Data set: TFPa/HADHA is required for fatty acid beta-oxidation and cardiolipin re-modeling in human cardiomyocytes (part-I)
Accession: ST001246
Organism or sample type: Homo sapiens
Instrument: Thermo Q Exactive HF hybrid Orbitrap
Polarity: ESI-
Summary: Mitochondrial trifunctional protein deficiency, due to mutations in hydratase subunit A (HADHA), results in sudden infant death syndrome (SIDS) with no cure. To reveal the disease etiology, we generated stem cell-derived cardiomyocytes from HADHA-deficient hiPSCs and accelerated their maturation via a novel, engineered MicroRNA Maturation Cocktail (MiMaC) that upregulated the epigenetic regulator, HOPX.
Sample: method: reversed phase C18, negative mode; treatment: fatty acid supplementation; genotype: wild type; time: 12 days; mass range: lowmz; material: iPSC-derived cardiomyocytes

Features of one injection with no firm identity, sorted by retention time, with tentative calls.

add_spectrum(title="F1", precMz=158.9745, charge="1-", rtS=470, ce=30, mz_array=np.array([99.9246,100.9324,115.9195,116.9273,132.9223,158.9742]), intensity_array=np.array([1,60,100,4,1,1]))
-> Likely inorganic or metal-containing ion.

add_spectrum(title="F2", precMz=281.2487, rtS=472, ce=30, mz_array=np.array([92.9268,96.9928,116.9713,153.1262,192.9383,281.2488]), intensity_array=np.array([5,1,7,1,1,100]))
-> Likely inorganic or metal-containing ion. A better scan would help confirm this.

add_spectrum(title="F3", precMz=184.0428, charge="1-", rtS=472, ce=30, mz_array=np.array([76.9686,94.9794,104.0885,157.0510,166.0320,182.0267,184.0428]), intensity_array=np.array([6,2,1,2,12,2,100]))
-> Losses from the precursor: H2O to 166.0320.

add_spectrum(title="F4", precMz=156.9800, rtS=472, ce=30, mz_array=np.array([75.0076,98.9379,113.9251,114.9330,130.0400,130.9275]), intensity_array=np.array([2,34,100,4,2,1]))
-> Likely inorganic or metal-containing ion. The spectrum may be mixed.

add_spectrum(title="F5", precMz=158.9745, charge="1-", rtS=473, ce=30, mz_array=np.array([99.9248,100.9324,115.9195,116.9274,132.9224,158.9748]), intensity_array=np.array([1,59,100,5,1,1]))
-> Likely inorganic or metal-containing ion.

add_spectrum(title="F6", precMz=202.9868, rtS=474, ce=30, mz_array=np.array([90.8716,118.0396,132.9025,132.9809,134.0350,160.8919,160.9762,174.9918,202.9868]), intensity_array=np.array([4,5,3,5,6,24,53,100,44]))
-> Losses from the precursor: CO to 174.9918, C2H2O to 160.9762. Ranked ion formulas (unconfirmed): C6H4ClN2O4-, score 0.34.

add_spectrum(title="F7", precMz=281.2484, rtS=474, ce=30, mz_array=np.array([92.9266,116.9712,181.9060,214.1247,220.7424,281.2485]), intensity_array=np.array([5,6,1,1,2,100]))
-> Likely inorganic or metal-containing ion. A better scan would help confirm this.

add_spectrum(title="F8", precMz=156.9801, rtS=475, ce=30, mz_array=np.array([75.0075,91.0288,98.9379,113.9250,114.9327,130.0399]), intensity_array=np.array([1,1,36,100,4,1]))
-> Likely inorganic or metal-containing ion.
